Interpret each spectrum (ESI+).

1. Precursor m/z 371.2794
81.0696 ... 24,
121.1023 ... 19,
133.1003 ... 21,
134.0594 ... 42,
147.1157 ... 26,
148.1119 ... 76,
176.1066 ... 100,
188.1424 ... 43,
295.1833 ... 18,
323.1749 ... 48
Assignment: By mass alone: 148.1119 C10H14N+, 147.1157 C11H15+, 133.1003 C10H13+, 81.0696 C6H9+. RT = 6.0 min

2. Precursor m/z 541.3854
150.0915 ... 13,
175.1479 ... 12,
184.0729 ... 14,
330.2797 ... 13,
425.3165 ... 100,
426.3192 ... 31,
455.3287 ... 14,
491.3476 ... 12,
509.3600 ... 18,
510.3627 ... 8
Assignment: Neutral losses: CH4O to 509.3600. By mass alone: 150.0915 C9H12NO+. RT = 6.0 min

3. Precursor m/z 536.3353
104.1073 ... 11 <C5H14NO+>,
184.0732 ... 100 <C5H15NO4P+>,
185.0773 ... 5,
330.2791 ... 3,
423.2960 ... 4,
425.3188 ... 11 <C25H46O3P+>,
518.3218 ... 3,
534.3155 ... 6,
534.3638 ... 3,
536.3350 ... 10 <C26H51NO8P+ precursor>
Assignment: Tentatively the lipid LPC 18:2;O (C26H50NO8P, [M+H]+). RT = 6.1 min

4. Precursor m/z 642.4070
206.1028 ... 66 <C8H16NO5+>,
342.2993 ... 40 <C20H40NO3+>,
368.1544 ... 23 <C14H26NO10+>,
444.3314 ... 36 <C24H46NO6+>,
462.3422 ... 82 <C24H48NO7+>,
463.3468 ... 21,
480.3531 ... 28 <C24H50NO8+>,
624.3950 ... 100 <C30H58NO12+>,
625.3992 ... 33,
642.4056 ... 54 <C30H60NO13+ precursor>
Assignment: Likely formula C30H59NO13 ([M+H]+, ion C30H60NO13+). RT = 6.1 min.
Structure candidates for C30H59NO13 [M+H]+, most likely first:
CCCCCCCCCCCCCCC(O)C(O)C(N)C(O)C1OC(CO)C(OC2OC(CO)C(O)C(O)C2O)C(O)C1O 0.14
CCCCCCCCCCCCCCCC(O)C(N)C(O)C1(CO)OC(OC2C(CO)OC(O)C(O)C2O)C(O)C(O)C1O 0.08
CCCCCCCCCCCCCCC(O)C(O)C(CO)NCC1(O)OCC(O)C(OC2OC(CO)C(O)C(O)C2O)C1O 0.06
not listed 0.72

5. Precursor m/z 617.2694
265.0105 ... 4,
283.0187 ... 100 <C6H13NaO9P+>,
284.0221 ... 9,
335.2585 ... 53 <C21H35O3+>,
336.2616 ... 11,
337.2619 ... 5,
393.9722 ... 5,
477.9890 ... 5,
540.0051 ... 14,
617.2717 ... 19 <C27H47NaO12P+ precursor>
Assignment: Likely formula C27H47O12P ([M+Na]+, ion C27H47NaO12P+). Class: Glycerophospholipids. RT = 6.2 min

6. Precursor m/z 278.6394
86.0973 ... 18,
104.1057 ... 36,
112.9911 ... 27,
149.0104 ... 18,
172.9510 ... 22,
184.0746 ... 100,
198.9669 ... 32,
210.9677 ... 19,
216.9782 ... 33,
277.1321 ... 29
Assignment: Unknown. RT = 6.5 min

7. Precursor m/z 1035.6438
104.1070 ... 8 <C5H14NO+>,
184.0729 ... 18 <C5H15NO4P+>,
500.3174 ... 3,
518.3248 ... 100,
519.3279 ... 27,
520.3305 ... 6,
540.3054 ... 4,
1035.6459 ... 11 <C52H97N2O14P2+ precursor>
Assignment: Tentative composition C52H97N2O14P2+. Class: Glycerophospholipids. RT = 6.5 min

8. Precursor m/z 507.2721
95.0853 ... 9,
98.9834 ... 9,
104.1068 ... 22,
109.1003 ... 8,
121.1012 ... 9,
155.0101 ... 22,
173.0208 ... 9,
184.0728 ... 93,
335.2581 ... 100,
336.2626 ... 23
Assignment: By mass alone: 121.1012 C9H13+, 109.1003 C8H13+, 104.1068 C5H14NO+, 95.0853 C7H11+. RT = 6.5 min

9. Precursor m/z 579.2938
81.0701 ... 6 <C6H9+>,
95.0856 ... 9 <C7H11+>,
98.9843 ... 13 <H4O4P+>,
109.0995 ... 7,
155.0099 ... 100 <C3H8O5P+>,
245.2287 ... 12,
263.2370 ... 27 <C18H31O+>,
317.0646 ... 8 <C16H13O7+>,
337.2741 ... 36 <C21H37O3+>,
338.2760 ... 10
Assignment: Tentative composition C27H48O11P+. Class: Glycerophospholipids. RT = 6.6 min

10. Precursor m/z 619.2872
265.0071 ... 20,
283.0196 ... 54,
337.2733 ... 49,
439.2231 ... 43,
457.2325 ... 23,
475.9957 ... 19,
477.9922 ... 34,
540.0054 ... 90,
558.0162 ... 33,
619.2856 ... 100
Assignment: The ion is C27H49NaO12P+. RT = 6.6 min

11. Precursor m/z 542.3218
86.0966 ... 7 <C5H12N+>,
146.9812 ... 100 <C2H5NaO4P+>,
164.9916 ... 6 <C2H7NaO5P+>,
240.1003 ... 6 <C15H14NO2+>,
337.2735 ... 77 <C21H37O3+>,
338.2775 ... 18,
359.2574 ... 6 <C23H35O3+>,
483.2483 ... 73 <C23H41NaO7P+>,
484.2523 ... 21,
542.3216 ... 33
Assignment: Likely formula C26H50NO7P ([M+Na]+, ion C26H50NNaO7P+). Class: Glycerophospholipids. RT = 6.7 min

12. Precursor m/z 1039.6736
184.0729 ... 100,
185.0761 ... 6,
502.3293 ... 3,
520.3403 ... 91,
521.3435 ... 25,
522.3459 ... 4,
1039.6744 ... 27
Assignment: Tentative composition C52H101N2O14P2+. RT = 6.7 min

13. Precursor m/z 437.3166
117.0708 ... 14,
131.0831 ... 16,
134.0963 ... 67 <C9H12N+>,
162.0918 ... 28 <C10H12NO+>,
229.1956 ... 31 <C17H25+>,
259.1813 ... 20,
297.1970 ... 15 <C19H25N2O+>,
409.3204 ... 100 <C27H41N2O+>,
410.3242 ... 27,
437.3141 ... 19 <C28H41N2O2+ precursor>
Assignment: Tentative composition C28H41N2O2+. RT = 6.9 min

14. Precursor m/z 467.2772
98.9840 ... 10 <H4O4P+>,
134.0965 ... 16,
155.0102 ... 80 <C3H8O5P+>,
156.0132 ... 8,
162.0915 ... 8,
184.0748 ... 16,
188.0934 ... 14,
206.1028 ... 11,
313.2732 ... 100 <C19H37O3+>,
314.2755 ... 28
Assignment: Tentative composition C22H44O8P+. Another ion of the same compound would help confirm this. RT = 7.1 min

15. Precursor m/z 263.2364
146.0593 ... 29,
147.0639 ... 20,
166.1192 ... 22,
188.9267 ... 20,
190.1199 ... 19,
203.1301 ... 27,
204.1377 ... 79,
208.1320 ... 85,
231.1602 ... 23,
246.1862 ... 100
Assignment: Tentative composition C18H31O+. This scan alone may not settle the call. Much of the strong signal is not assigned to this ion. RT = 7.1 min

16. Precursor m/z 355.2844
81.0699 ... 62 <C6H9+>,
95.0852 ... 98 <C7H11+>,
109.1001 ... 83 <C8H13+>,
121.1007 ... 56 <C9H13+>,
123.1162 ... 54 <C9H15+>,
133.1007 ... 50 <C10H13+>,
149.1319 ... 37 <C11H17+>,
161.1317 ... 50 <C12H17+>,
245.2256 ... 78 <C18H29+>,
263.2366 ... 100 <C18H31O+>
Assignment: Likely formula C21H38O4 ([M+H]+, ion C21H39O4+). RT = 7.2 min

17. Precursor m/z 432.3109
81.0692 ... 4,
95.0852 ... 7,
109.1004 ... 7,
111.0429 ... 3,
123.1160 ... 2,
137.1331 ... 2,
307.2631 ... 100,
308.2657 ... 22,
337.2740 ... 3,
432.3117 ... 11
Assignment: By mass alone: 109.1004 C8H13+, 95.0852 C7H11+. RT = 7.2 min

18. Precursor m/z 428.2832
81.0709 ... 5,
95.0859 ... 11 <C7H11+>,
120.0801 ... 7 <C8H10N+>,
166.0511 ... 7,
307.2635 ... 100 <C20H35O2+>,
308.2653 ... 8,
313.2751 ... 10,
364.2844 ... 19 <C22H38NO3+>,
365.2894 ... 7,
410.3308 ... 7
Assignment: Tentative composition C23H42NO4S+. RT = 7.3 min

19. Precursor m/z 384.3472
95.0876 ... 13,
130.1204 ... 29,
250.2518 ... 27 <C17H32N+>,
262.2527 ... 16,
268.2645 ... 11,
280.2622 ... 100 <C18H34NO+>,
281.2670 ... 25,
298.2742 ... 48 <C18H36NO2+>,
299.2788 ... 13,
384.3448 ... 29 <C23H46NO3+ precursor>
Assignment: Tentatively the lipid Cer 23:1;O2 (C23H45NO3, [M+H]+). RT = 7.3 min

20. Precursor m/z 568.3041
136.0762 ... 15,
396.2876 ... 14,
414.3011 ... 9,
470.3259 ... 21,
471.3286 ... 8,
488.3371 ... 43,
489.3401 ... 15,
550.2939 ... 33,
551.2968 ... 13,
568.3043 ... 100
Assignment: Neutral losses: H2O to 550.2939, HPO3 to 488.3371, H3PO4 to 470.3259. By mass alone: 136.0762 C8H10NO+. Tentative formulas, best first: C24H52NNaO8PS+ (96% of fragment height). RT = 7.3 min

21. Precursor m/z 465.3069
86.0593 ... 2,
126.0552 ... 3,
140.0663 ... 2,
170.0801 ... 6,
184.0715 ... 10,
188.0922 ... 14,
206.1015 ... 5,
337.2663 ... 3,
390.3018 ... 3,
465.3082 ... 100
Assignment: By mass alone: 126.0552 C6H8NO2+, 86.0593 C4H8NO+. RT = 7.4 min

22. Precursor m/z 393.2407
71.0849 ... 4 <C5H11+>,
85.1008 ... 4 <C6H13+>,
95.0846 ... 11 <C7H11+>,
98.9840 ... 42 <H4O4P+>,
109.1029 ... 5,
110.0590 ... 4,
116.9921 ... 3,
123.1144 ... 4,
155.0101 ... 100 <C3H8O5P+>,
156.0127 ... 3
Assignment: The ion is C19H38O6P+. Class: Glycerophospholipids. RT = 7.4 min

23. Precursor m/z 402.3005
81.0700 ... 5 <C6H9+>,
95.0852 ... 6 <C7H11+>,
109.1014 ... 4 <C8H13+>,
122.0597 ... 3,
123.1161 ... 2,
307.2629 ... 100 <C20H35O2+>,
308.2665 ... 18,
309.2700 ... 2,
402.3003 ... 15 <C25H40NO3+ precursor>
Assignment: Tentative composition C25H40NO3+. RT = 7.4 min

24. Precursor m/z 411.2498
84.0429 ... 12,
95.0861 ... 12 <C7H11+>,
98.9834 ... 27 <H4O4P+>,
130.0510 ... 33,
148.0618 ... 27,
155.0102 ... 54 <C3H8O5P+>,
184.0735 ... 12 <C9H12O4+•>,
313.2739 ... 100 <C19H37O3+>,
314.2784 ... 28,
409.3178 ... 11
Assignment: Probably LPA 16:0, C19H39O7P, as [M+H]+. This scan alone may not settle the call. RT = 7.4 min

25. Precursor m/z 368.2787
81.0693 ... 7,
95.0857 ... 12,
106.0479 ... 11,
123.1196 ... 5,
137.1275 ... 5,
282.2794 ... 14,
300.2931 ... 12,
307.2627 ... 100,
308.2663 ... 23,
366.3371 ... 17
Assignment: Tentative formulas, best first: C21H38NO4+ (43% of fragment height). Assuming C21H38NO4+: main product ions: 307.2627 C20H35O2+, 282.2794 C18H36NO+, 95.0857 C7H11+, 81.0693 C6H9+. RT = 7.5 min

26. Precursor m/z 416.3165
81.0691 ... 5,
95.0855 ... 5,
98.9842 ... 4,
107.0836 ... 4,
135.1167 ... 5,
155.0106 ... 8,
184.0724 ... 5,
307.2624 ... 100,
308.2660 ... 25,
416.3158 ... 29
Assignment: Tentative formulas, best first: C26H42NO3+ (45% of fragment height). Assuming C26H42NO3+: main product ions: 307.2624 C20H35O2+, 135.1167 C10H15+, 95.0855 C7H11+, 81.0691 C6H9+. RT = 7.6 min

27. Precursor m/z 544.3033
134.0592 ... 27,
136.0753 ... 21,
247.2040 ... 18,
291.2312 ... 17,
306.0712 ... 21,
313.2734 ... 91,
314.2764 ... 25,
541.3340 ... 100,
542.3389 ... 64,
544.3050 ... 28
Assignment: Unassigned. RT = 7.6 min

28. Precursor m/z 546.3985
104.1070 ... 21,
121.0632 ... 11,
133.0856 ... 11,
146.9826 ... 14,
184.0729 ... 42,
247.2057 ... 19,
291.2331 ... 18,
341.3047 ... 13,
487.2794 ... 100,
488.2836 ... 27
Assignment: By mass alone: 104.1070 C5H14NO+. RT = 7.6 min

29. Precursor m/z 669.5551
184.0732 ... 10 <C10H11NNaO+>,
346.2714 ... 100,
347.2744 ... 23,
348.2780 ... 3
Assignment: Tentative composition C40H74N2NaO4+. RT = 7.7 min

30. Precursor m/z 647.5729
184.0728 ... 26 <C9H12O4+•>,
245.2287 ... 4,
306.2767 ... 8 <C20H36NO+>,
307.2640 ... 9 <C20H35O2+>,
321.2441 ... 7,
324.2885 ... 100 <C20H38NO2+>,
325.2935 ... 22,
346.2690 ... 18,
644.4276 ... 5,
645.4097 ... 5
Assignment: Tentative composition C40H75N2O4+. RT = 7.7 min

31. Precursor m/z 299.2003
129.0693 ... 5 <C10H9+>,
143.0873 ... 7,
203.1065 ... 8 <C13H15O2+>,
215.1107 ... 8,
270.2837 ... 10,
281.1875 ... 35 <C20H25O+>,
282.1970 ... 16 <C20H26O+•>,
282.2752 ... 6,
299.2013 ... 100 <C20H27O2+ precursor>
Assignment: Tentative composition C20H27O2+. This scan alone may not settle the call. RT = 7.9 min

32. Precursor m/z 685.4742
196.1326 ... 100 <C11H18NO2+>,
197.1358 ... 14,
214.1431 ... 62 <C11H20NO3+>,
314.1962 ... 21 <C16H28NO5+>,
427.2805 ... 26 <C22H39N2O6+>,
527.3331 ... 44,
528.3351 ... 14,
640.4170 ... 51 <C33H58N3O9+>,
641.4202 ... 21,
685.4749 ... 24 <C35H65N4O9+ precursor>
Assignment: [M+NH4]+ of C35H61N3O9; a weak lead is Enniatin I, CCC(C)C1OC(=O)C(C(C)C)N(C)C(=O)C(C(C)C)OC(=O)C(C(C)C)N(C)C(=O)C(C(C)CC)OC(=O)C(C(C)C)N(C)C1=O or something close to it. Class: Peptidomimetics. RT = 7.9 min

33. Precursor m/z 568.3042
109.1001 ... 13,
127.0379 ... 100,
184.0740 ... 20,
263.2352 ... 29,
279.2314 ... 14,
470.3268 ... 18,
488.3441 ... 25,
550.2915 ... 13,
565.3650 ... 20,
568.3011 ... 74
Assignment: Neutral losses: H2O to 550.2915, SO3 to 488.3441, H3PO4 to 470.3268. By mass alone: 109.1001 C8H13+. RT = 8.0 min

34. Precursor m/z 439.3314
134.0959 ... 60 <C9H12N+>,
153.1366 ... 18,
162.0907 ... 18 <C10H12NO+>,
175.1464 ... 14,
184.0700 ... 18,
313.2704 ... 15,
409.3239 ... 13,
411.3366 ... 100 <C27H43N2O+>,
412.3440 ... 27,
439.3368 ... 14
Assignment: Likely formula C28H42N2O2 ([M+H]+, ion C28H43N2O2+). RT = 8.0 min.
Structure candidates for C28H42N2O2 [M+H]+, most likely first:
CCCN(CCC1(c2ccc(OC)cc2)CCOC(C)(C)C1)Cc1ccc(N(C)C)cc1 0.39
not listed 0.61

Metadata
Source given for the study: food metagenome
Instrument: maXis
Sample metadata: method: C18 reverse phase UHPLC, ESI positive, Bruker maXis impact HD; food category: food_source_plant; extract: ethanol-water (19:1); material: Grain_mixture_only_brewing; setting: solid material, frozen
Dataset: GFOP - Food - Beverage - Data set 1
Tags: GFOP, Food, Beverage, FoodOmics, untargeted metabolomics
